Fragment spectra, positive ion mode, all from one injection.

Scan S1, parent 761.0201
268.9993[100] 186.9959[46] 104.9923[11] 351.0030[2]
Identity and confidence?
Likely salt cluster ion: C18H27O18Na10+. Eluted at 2.5 min.

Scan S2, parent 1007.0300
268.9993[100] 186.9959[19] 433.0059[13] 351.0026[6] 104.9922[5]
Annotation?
Likely salt cluster ion: C24H36O24Na13+. Eluted at 2.6 min.

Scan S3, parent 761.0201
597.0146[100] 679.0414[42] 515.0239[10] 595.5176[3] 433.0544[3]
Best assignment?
Likely salt cluster ion: C18H27O18Na10+. This scan alone may not settle the call. Eluted at 2.5 min.

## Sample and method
Sample origin: Homo sapiens
MS platform: LTQ Velos ETD
Method: lipidomics LC-MS/MS positive mode
Material: cerebrospinal fluid
Clinical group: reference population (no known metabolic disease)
Project: Undiagnosed Disease Network Study Results, CSF lipidomics and metabolomics
